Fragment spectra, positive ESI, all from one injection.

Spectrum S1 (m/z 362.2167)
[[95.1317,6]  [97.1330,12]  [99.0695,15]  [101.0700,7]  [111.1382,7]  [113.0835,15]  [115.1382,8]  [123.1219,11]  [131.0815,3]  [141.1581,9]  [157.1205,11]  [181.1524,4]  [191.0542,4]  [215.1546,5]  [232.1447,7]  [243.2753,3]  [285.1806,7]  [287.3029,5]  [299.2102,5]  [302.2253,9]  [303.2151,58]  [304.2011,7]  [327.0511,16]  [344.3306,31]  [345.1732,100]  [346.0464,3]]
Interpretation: The ion is C17H32NO7+. A better scan would help confirm this. Eluted at 8.4 min.

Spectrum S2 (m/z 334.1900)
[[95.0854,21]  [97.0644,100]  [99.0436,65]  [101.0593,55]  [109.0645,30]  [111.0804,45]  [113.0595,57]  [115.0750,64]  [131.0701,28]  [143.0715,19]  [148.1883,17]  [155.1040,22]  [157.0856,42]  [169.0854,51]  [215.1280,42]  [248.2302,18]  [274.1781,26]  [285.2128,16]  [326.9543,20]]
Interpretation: By mass alone: 157.0856 C8H13O3+, 131.0701 C6H11O3+, 115.0750 C6H11O2+, 113.0595 C6H9O2+, 111.0804 C7H11O+, 109.0645 C7H9O+, 101.0593 C5H9O2+, 95.0854 C7H11+. Formula: undetermined. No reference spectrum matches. Eluted at 8.5 min.

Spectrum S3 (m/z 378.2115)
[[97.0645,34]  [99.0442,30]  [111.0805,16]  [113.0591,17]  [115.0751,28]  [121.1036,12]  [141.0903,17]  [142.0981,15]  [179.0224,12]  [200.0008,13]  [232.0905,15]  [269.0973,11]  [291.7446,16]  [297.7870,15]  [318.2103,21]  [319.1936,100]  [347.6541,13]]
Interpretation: Best ion formula, uncertain: C17H32NO8+. A better scan would help confirm this. Eluted at 8.6 min.

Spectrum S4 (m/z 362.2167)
[[97.0643,70][C6H9O+]  [99.0436,100][C5H7O2+]  [101.0594,45][C5H9O2+]  [109.1007,12][C8H13+]  [111.0802,24][C7H11O+]  [113.0595,60][C6H9O2+]  [115.0751,42][C6H11O2+]  [119.0854,21][C9H11+]  [123.0800,29][C8H11O+]  [131.0698,27][C6H11O3+]  [132.1381,16]  [135.1167,10][C10H15+]  [136.1596,9]  [137.0964,13][C9H13O+]  [139.0755,10][C8H11O2+]  [141.0897,14]  [142.0984,10]  [155.0726,9]  [157.0846,13]  [220.1358,10]  [237.7971,9]  [243.1570,16]  [246.9596,9]  [267.9710,9]  [303.2177,21]  [321.2260,14]  [326.3447,9]  [344.2890,10]]
Interpretation: Ion C17H32NO7+, likely [M+NH4]+ of C17H28O7; structure open. (p = 0.77). Eluted at 8.6 min.

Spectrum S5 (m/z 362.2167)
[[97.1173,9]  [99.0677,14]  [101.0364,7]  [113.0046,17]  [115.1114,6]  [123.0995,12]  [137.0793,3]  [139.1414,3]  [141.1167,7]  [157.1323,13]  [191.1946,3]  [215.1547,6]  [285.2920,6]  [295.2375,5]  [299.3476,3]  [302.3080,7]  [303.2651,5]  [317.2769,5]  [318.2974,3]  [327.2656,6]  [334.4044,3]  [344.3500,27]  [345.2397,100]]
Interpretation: The ion is C17H32NO7+. A better scan would help confirm this. Eluted at 8.6 min.

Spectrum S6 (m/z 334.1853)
[[91.0541,21][C7H7+]  [95.0849,29][C7H11+]  [97.0643,100][C6H9O+]  [99.0435,57][C5H7O2+]  [101.0592,45][C5H9O2+]  [109.0644,20][C7H9O+]  [111.0801,30][C7H11O+]  [113.0590,40][C6H9O2+]  [115.0752,42][C6H11O2+]  [123.0808,22][C8H11O+]  [131.0696,47][C6H11O3+]  [137.0959,24][C9H13O+]  [140.8852,15]  [153.0910,17][C9H13O2+]  [169.0859,48][C9H13O3+]  [215.1278,78][C11H19O4+]  [241.2721,29]  [271.7446,20]  [316.1922,22]  [316.2274,24]]
Interpretation: Best ion formula, uncertain: C15H28NO7+. This spectrum alone may not be enough to confirm it. (p = 0.81). Eluted at 8.7 min.

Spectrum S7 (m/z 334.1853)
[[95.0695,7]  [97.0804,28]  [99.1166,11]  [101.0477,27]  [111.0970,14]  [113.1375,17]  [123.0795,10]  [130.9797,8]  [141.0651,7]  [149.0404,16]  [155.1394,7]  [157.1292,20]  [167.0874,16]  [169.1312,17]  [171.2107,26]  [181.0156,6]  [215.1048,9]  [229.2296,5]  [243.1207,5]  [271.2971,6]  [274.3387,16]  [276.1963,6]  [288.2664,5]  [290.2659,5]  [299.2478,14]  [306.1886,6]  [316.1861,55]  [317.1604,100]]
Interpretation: By mass alone: 141.0651 C6H9N2O2+, 99.1166 C7H15+. Formula: undetermined. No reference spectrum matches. Eluted at 8.7 min.

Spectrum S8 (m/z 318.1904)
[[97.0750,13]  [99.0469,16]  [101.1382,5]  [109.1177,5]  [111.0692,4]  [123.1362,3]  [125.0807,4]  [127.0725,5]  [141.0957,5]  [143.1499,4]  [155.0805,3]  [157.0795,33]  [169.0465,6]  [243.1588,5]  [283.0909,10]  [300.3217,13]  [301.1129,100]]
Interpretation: The ion is C15H28NO6+. A better scan would help confirm this. Some main peaks are unassigned, so the spectrum may be mixed. Eluted at 8.7 min.

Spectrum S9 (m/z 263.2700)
[[95.0850,7][C7H11+]  [104.9919,11]  [109.1009,9][C8H13+]  [121.1008,5][C9H13+]  [123.0801,4]  [123.1166,6][C9H15+]  [132.1380,100][C7H18NO+]  [133.1010,4]  [135.1165,4]  [137.0959,5]  [137.1323,3]  [147.1168,3]  [149.1320,4]  [151.1479,3]  [165.1639,4]  [175.1477,3]  [203.1061,4]  [217.1225,3]  [245.1165,5]  [245.1531,8]  [245.2259,19]]
Interpretation: Best ion formula, uncertain: C14H35N2O2+. (p = 0.74). Eluted at 8.8 min.

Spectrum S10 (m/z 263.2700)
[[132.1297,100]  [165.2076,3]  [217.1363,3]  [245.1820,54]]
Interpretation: Best ion formula, uncertain: C14H35N2O2+. A better scan would help confirm this. Some main peaks are unassigned, so the spectrum may be mixed. Eluted at 8.8 min.

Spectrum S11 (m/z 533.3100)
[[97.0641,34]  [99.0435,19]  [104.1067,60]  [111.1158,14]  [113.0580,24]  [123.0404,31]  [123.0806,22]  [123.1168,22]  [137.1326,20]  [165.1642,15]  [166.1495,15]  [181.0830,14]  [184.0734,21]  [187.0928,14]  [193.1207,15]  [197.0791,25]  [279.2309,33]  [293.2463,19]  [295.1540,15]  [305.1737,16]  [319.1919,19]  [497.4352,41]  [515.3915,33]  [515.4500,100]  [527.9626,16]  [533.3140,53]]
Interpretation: Best ion formula, uncertain: C28H46NaO8+. A better scan would help confirm this. Eluted at 8.8 min.

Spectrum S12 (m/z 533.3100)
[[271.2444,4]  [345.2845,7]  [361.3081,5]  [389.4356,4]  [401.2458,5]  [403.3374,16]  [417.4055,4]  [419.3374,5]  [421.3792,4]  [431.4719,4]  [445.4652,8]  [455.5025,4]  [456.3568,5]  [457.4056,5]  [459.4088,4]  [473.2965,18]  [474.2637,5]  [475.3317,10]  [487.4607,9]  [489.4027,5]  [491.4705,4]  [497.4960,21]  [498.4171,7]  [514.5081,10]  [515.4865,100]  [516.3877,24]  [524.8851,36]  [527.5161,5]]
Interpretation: Best ion formula, uncertain: C28H46NaO8+. A better scan would help confirm this. Eluted at 8.8 min.

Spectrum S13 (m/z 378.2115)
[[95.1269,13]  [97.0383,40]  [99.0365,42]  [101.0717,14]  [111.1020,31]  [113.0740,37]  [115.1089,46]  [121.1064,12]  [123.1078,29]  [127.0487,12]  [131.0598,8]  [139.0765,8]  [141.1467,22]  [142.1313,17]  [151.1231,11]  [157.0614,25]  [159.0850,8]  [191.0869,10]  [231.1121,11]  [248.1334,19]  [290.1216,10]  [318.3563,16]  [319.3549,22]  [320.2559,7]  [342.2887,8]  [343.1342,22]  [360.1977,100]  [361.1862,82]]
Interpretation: Best ion formula, uncertain: C17H32NO8+. A better scan would help confirm this. Eluted at 8.8 min.

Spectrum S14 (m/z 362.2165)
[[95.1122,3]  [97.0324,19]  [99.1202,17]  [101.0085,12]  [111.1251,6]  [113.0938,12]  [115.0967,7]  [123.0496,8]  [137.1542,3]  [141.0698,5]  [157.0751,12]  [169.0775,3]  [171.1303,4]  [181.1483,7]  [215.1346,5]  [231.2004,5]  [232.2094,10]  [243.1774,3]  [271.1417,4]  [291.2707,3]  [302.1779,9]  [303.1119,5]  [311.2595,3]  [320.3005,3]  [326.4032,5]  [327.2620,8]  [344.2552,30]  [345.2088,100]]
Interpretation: The ion is C17H32NO7+. A better scan would help confirm this. Eluted at 8.8 min.

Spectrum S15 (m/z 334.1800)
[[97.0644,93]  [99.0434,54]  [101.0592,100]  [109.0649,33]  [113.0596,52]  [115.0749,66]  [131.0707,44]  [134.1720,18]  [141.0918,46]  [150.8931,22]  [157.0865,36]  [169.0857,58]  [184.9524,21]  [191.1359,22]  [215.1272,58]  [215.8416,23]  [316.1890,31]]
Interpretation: Ranked ion formulas (unconfirmed): C22H24NO2+ 0.52. The first would be C22H23NO2 as [M+H]+. Under C22H24NO2+: main product ions: 115.0749 C6H11O2+, 113.0596 C6H9O2+, 109.0649 C7H9O+, 101.0592 C5H9O2+, 99.0434 C5H7O2+, 97.0644 C6H9O+. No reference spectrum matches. Eluted at 8.8 min.

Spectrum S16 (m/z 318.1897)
[[95.0849,8][C7H11+]  [97.0644,41][C6H9O+]  [99.0436,100][C5H7O2+]  [101.0592,13][C5H9O2+]  [109.0644,5][C7H9O+]  [109.1010,4][C8H13+]  [111.0437,4][C6H7O2+]  [111.0802,4][C7H11O+]  [113.0596,11][C6H9O2+]  [115.0750,36][C6H11O2+]  [123.0800,10][C8H11O+]  [125.0592,5][C7H9O2+]  [127.0756,3]  [137.0957,4]  [141.0912,7][C8H13O2+]  [145.0495,5][C6H9O4+]  [153.0907,4]  [157.0856,39][C8H13O3+]  [169.0853,5][C9H13O3+]  [183.1014,3]  [318.1863,6]]
Interpretation: Ion C15H28NO6+, likely [M+NH4]+ of C15H24O6; structure open. (p = 0.88). Eluted at 8.9 min.
Structure candidates for C15H24O6 [M+NH4]+, most likely first: CC=COC1C(C2COC(C)(C)O2)OC2OC(C)(C)OC21: 0.11; something else: 0.89

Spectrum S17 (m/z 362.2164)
[[95.0850,25][C7H11+]  [97.0644,66][C6H9O+]  [99.0436,100][C5H7O2+]  [101.0592,40][C5H9O2+]  [109.1010,15][C8H13+]  [111.0800,14][C7H11O+]  [113.0594,44][C6H9O2+]  [114.1065,8]  [115.0750,22][C6H11O2+]  [123.0804,30][C8H11O+]  [131.0691,19][C6H11O3+]  [132.1382,14]  [137.0954,11][C9H13O+]  [142.0984,8]  [157.0859,25][C8H13O3+]  [192.9105,10]  [255.2431,8]  [283.7321,8]]
Interpretation: Ion C17H32NO7+, likely [M+NH4]+ of C17H28O7; structure open. (p = 0.80). Eluted at 9.0 min.

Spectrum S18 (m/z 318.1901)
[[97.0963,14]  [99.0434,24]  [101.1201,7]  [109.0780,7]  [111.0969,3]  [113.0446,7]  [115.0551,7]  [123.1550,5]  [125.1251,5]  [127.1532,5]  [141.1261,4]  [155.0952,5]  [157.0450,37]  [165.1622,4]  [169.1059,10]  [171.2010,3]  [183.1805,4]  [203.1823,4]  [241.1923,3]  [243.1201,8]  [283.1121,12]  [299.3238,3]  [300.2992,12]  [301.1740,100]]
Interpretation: The ion is C15H28NO6+. A better scan would help confirm this. Some main peaks are unassigned, so the spectrum may be mixed. Eluted at 9.0 min.

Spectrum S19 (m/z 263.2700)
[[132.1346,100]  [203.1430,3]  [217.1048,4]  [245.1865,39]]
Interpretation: Best ion formula, uncertain: C14H35N2O2+. A better scan would help confirm this. Some main peaks are unassigned, so the spectrum may be mixed. Eluted at 9.1 min.

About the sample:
MS platform: LTQ Velos ETD
Study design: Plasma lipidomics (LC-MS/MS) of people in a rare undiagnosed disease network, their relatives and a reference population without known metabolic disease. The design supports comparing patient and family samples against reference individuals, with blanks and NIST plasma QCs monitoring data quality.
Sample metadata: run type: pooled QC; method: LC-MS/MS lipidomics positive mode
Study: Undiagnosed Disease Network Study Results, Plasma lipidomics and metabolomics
